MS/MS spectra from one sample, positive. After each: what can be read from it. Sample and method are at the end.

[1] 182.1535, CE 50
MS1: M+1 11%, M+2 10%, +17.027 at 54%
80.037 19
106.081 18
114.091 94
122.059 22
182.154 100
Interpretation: C11H20NO+; most likely C11H19NO as [M+H]+. No structure assigned. Retention 0.8 min.
Peaks:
114.091: C6H12NO+
182.154: C11H20NO+ (precursor)

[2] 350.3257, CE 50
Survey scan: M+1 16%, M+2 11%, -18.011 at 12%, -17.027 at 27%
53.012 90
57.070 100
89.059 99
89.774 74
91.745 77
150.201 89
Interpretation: Tentative composition C19H44NO4+. Much of the strong signal is not assigned to this ion. Retention 0.8 min.

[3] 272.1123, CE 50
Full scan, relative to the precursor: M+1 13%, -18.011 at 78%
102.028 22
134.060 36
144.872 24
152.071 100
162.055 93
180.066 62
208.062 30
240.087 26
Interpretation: C12H18NO6+; most likely C12H17NO6 as [M+H]+. No structure assigned. Retention 0.9 min.
Peaks:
134.060: C8H8NO+
152.071: C8H10NO2+
162.055: C9H8NO2+
180.066: C9H10NO3+
240.087: C11H14NO5+

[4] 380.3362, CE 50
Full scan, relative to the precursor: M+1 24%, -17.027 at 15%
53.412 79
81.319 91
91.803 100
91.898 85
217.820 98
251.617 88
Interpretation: The ion is C20H46NO5+. A better scan would help confirm this. Much of the strong signal is not assigned to this ion. Retention 0.8 min.

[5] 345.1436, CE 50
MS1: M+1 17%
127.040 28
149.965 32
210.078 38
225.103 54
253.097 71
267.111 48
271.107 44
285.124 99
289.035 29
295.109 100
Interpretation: C18H21N2O5+; most likely C18H20N2O5 as [M+H]+. No structure assigned. Retention 0.9 min.
Peaks:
210.078: C13H10N2O+•
253.097: C15H13N2O2+
267.111: C13H17NO5+•
271.107: C15H15N2O3+
285.124: C16H17N2O3+

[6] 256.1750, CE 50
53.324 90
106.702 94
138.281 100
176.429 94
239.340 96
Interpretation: The ion is C10H26NO6+. This ion alone may not settle the call. Much of the strong signal is not assigned to this ion. The spectrum may be mixed. Retention 0.8 min.

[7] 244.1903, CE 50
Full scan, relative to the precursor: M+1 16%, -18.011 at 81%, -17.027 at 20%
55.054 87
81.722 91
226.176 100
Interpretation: The ion is C13H26NO3+. A better scan would help confirm this. Retention 0.9 min.

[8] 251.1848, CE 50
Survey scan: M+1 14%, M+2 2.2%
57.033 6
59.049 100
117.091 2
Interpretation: Tentatively Tetrapropylene glycol, CC(O)COC(C)COC(C)COC(C)CO (C12H26O5, [M+H]+). Retention 0.9 min.
Structure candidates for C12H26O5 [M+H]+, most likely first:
52% Tetrapropylene glycol, CC(O)COC(C)COC(C)COC(C)CO
7% CC(O)COCC(C)OC(C)COCC(C)O
6% 1-[2-[2-(2-hydroxypropoxy)propoxy]propoxy]propan-2-ol, CC(O)COCC(C)OCC(C)OCC(C)O
4% 3-[3-[3-(3-hydroxypropoxy)propoxy]propoxy]propan-1-ol, OCCCOCCCOCCCOCCCO
31% something else
Peaks:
57.033: C3H5O+
59.049: C3H7O+

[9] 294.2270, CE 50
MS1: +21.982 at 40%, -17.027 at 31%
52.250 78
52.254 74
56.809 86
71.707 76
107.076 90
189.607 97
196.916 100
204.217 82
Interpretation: The ion is C14H32NO5+. A better scan would help confirm this. Much of the strong signal is not assigned to this ion. Retention 0.9 min.

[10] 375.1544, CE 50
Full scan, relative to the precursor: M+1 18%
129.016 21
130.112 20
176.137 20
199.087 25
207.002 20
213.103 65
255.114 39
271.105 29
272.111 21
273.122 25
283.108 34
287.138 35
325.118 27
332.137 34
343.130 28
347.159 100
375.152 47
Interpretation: Tentative composition C19H23N2O6+. Retention 0.9 min.

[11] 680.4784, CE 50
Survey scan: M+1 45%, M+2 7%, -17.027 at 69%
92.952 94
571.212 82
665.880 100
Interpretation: The ion is C42H67NO4P+. A better scan would help confirm this. Much of the strong signal is not assigned to this ion. Retention 0.8 min.

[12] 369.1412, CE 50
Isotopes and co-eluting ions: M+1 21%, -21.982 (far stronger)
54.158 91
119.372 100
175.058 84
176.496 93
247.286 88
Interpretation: The ion is C18H22N2NaO5+. This ion alone may not settle the call. Much of the strong signal is not assigned to this ion. Retention 0.8 min.

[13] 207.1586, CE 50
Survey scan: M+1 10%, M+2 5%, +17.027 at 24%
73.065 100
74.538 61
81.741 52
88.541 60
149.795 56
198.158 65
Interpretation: The ion is C10H23O4+. A better scan would help confirm this. Much of the strong signal is not assigned to this ion. Retention 0.9 min.

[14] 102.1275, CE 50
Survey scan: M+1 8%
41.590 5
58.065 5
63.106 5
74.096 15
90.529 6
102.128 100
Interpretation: C6H16N+; most likely C6H15N as [M+H]+. No structure assigned. Likely class: Organonitrogen compounds. Retention 0.9 min.
Structure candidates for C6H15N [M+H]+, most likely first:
45% Triethylamine, CCN(CC)CC
55% something else
Peaks:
58.065: C3H8N+
74.096: C4H12N+
102.128: C6H16N+ (precursor)

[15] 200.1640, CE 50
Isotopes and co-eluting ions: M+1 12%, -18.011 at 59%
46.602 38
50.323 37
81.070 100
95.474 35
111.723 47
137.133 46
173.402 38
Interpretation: The ion is C11H22NO2+. A better scan would help confirm this. Much of the strong signal is not assigned to this ion. Retention 0.9 min.

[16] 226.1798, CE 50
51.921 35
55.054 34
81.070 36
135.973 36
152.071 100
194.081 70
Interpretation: The ion is C13H24NO2+. A better scan would help confirm this. Much of the strong signal is not assigned to this ion. The spectrum may be mixed. Retention 0.9 min.

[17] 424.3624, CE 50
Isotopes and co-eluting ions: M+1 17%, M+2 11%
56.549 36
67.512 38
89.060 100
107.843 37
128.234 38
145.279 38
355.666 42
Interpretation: The ion is C22H50NO6+. A better scan would help confirm this. Much of the strong signal is not assigned to this ion. Retention 0.8 min.

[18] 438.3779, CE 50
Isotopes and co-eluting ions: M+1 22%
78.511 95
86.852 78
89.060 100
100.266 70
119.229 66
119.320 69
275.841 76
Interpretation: The ion is C23H52NO6+. A better scan would help confirm this. Much of the strong signal is not assigned to this ion. Retention 0.9 min.

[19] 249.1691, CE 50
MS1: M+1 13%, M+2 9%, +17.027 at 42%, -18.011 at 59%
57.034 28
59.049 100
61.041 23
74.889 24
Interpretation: C12H25O5+; most likely C12H24O5 as [M+H]+. No structure assigned. Retention 0.9 min.
Peaks:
57.034: C3H5O+
59.049: C3H7O+

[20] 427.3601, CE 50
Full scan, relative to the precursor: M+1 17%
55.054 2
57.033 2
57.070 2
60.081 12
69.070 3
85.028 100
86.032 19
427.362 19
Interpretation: The ion is C25H48NO4+. What was isolated is the M+1 isotope of that ion. Retention 0.9 min.

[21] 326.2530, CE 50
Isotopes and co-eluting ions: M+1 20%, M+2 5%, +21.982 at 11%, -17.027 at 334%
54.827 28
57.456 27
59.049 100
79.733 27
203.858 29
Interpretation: The ion is C15H36NO6+. This ion alone may not settle the call. Retention 0.8 min.

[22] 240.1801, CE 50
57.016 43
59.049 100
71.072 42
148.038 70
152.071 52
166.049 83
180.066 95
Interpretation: Tentative composition C10H26NO5+. A better scan would help confirm this. Much of the strong signal is not assigned to this ion. The spectrum may be mixed. Retention 0.9 min.

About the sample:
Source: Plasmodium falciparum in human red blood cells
Acquired on: Thermo Orbitrap Exploris 240
Health: infected
Time: 8 h
Treatment: vehicle (DMSO)
Strain: PfD7-GFP
Material: red blood cells
Run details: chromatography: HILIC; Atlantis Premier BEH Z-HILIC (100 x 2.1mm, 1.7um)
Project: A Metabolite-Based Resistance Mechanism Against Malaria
